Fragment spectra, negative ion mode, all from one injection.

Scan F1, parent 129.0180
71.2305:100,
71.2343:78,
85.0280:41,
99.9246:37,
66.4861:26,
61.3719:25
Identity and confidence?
Likely inorganic or metal-containing ion. A better scan would help confirm this. Confidence 0.78. The spectrum may be mixed. RT = 2300 s Collision energy 21.5.

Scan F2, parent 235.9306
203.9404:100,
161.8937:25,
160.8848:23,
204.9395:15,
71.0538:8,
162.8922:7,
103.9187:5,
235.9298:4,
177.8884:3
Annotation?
Likely inorganic or metal-containing ion. Confidence 0.80. RT = 2302 s Collision energy 21.5.

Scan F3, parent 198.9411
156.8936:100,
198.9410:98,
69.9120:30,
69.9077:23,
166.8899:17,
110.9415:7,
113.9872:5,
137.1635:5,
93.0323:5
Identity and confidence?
Likely inorganic or metal-containing ion. Confidence 0.80. RT = 2300 s Collision energy 21.5.

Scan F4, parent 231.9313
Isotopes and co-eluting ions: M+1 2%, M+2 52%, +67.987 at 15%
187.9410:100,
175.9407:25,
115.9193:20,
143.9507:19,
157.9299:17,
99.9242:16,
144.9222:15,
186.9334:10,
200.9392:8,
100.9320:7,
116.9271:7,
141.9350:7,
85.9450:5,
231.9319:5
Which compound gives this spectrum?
Likely inorganic or metal-containing ion. Confidence 0.80. RT = 2299 s Collision energy 21.5.

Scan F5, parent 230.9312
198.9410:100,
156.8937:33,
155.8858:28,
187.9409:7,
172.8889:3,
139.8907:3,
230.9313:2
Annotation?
Likely inorganic or metal-containing ion. Confidence 0.80. RT = 2304 s Collision energy 21.5.

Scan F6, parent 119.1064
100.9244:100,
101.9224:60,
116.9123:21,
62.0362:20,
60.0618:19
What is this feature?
Likely inorganic or metal-containing ion. A better scan would help confirm this. Confidence 0.78. The spectrum may be mixed. RT = 2302 s Collision energy 21.5.

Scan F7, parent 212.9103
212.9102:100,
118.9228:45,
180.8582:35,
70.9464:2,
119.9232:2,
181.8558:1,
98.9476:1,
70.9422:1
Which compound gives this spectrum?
Likely inorganic or metal-containing ion. Confidence 0.80. RT = 2296 s Collision energy 21.5.

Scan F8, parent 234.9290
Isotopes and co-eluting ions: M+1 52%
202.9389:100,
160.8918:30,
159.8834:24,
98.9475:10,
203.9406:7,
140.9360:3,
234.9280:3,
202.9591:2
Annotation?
Likely inorganic or metal-containing ion. Confidence 0.80. RT = 2301 s Collision energy 21.5.

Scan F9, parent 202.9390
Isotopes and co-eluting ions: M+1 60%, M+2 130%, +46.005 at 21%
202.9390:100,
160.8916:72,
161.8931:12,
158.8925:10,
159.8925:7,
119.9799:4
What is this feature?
Likely inorganic or metal-containing ion. Confidence 0.80. RT = 2299 s Collision energy 21.5.

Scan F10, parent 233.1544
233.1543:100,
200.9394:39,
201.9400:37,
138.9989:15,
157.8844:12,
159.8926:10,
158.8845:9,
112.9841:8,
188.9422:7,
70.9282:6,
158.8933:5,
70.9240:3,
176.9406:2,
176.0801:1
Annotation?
Likely inorganic or metal-containing ion. Confidence 0.80. The spectrum may be mixed. RT = 2297 s Collision energy 21.5.

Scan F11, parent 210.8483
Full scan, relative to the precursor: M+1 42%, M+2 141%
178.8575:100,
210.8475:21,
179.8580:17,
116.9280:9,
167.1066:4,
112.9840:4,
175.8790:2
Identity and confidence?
Likely inorganic or metal-containing ion. Confidence 0.80. RT = 2298 s Collision energy 21.5.

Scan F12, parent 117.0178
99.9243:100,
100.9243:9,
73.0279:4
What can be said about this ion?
Likely inorganic or metal-containing ion. A better scan would help confirm this. Confidence 0.78. The spectrum may be mixed. RT = 2303 s Collision energy 21.5.

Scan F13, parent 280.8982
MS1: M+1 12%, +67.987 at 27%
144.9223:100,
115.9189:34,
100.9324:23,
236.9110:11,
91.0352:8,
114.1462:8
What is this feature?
Likely inorganic or metal-containing ion. Confidence 0.80. RT = 2300 s Collision energy 21.5.

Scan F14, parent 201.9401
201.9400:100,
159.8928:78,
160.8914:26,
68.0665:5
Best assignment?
Likely inorganic or metal-containing ion. A better scan would help confirm this. Confidence 0.78. RT = 2299 s Collision energy 21.5.

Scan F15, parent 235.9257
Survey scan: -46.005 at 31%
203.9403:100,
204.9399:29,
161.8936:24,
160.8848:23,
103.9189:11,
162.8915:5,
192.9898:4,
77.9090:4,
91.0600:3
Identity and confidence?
Likely inorganic or metal-containing ion. Confidence 0.80. RT = 2297 s Collision energy 21.5.

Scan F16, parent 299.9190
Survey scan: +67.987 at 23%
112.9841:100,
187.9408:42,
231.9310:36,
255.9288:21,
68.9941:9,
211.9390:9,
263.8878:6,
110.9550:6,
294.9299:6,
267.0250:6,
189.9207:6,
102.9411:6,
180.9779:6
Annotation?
Likely inorganic or metal-containing ion. Confidence 0.80. RT = 2300 s Collision energy 21.5.

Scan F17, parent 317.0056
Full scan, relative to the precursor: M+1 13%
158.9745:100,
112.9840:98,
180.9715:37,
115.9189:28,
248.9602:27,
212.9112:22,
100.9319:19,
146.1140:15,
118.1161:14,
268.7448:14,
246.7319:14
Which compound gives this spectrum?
Likely inorganic or metal-containing ion. Confidence 0.80. RT = 2298 s Collision energy 21.5.

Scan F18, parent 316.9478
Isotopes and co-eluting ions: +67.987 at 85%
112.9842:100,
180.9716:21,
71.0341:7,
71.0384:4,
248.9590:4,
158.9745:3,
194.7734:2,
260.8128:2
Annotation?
Likely salt cluster ion: C5HO6F6Na2-. Confidence 0.95. RT = 2302 s Collision energy 21.5.

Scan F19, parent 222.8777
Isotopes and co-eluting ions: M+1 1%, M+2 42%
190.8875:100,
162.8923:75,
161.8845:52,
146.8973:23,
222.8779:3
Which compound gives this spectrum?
Likely inorganic or metal-containing ion. Confidence 0.80. RT = 2302 s Collision energy 21.5.

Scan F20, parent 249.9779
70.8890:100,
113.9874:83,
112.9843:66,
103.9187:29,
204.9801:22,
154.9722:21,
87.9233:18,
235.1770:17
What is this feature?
Likely inorganic or metal-containing ion. Confidence 0.65. RT = 2303 s Collision energy 21.5.

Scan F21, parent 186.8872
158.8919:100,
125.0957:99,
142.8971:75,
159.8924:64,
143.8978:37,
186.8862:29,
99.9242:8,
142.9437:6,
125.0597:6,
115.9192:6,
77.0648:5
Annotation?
Likely inorganic or metal-containing ion. Confidence 0.80. The spectrum may be mixed. RT = 2301 s Collision energy 21.5.

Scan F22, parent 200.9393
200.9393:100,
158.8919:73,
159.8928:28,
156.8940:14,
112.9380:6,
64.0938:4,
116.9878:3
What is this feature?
Likely inorganic or metal-containing ion. Confidence 0.80. RT = 2303 s Collision energy 21.5.

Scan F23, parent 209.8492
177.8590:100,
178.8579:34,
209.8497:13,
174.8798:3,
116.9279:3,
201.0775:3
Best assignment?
Likely inorganic or metal-containing ion. Confidence 0.80. RT = 2298 s Collision energy 21.5.

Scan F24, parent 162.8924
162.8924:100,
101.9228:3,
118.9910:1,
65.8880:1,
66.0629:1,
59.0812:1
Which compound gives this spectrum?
Likely inorganic or metal-containing ion. A better scan would help confirm this. Confidence 0.78. RT = 2301 s Collision energy 21.5.

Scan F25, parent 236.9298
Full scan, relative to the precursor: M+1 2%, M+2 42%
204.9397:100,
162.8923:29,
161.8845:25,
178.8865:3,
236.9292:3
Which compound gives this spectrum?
Likely inorganic or metal-containing ion. Confidence 0.80. RT = 2303 s Collision energy 21.5.

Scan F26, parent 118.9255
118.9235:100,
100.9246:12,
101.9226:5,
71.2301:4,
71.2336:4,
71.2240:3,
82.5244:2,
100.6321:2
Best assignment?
Likely inorganic or metal-containing ion. A better scan would help confirm this. Confidence 0.78. The spectrum may be mixed. RT = 2303 s Collision energy 21.5.

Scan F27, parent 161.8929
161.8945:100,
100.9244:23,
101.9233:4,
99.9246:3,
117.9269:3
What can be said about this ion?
Likely inorganic or metal-containing ion. Confidence 0.80. The spectrum may be mixed. RT = 2302 s Collision energy 21.5.

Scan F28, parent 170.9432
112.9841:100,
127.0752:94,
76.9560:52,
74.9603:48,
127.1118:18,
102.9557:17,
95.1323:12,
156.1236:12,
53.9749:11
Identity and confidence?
Likely inorganic or metal-containing ion. Confidence 0.80. The spectrum may be mixed. RT = 2296 s Collision energy 21.5.

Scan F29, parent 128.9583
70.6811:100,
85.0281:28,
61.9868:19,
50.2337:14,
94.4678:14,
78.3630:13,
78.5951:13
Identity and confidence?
Likely inorganic or metal-containing ion. A better scan would help confirm this. Confidence 0.78. The spectrum may be mixed. RT = 2301 s Collision energy 21.5.

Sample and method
Organism: Solanum lycopersicum
Mass spectrometer: Thermo Q Exactive Plus Orbitrap
Preparation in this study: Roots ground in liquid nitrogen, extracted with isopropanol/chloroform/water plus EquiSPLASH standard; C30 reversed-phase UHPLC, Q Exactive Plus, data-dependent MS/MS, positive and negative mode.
Strain: Moneymaker
Extract: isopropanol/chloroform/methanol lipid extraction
Method: C30 reversed phase, negative mode
Material: roots
Treatment: control (no waterlogging)
Dataset: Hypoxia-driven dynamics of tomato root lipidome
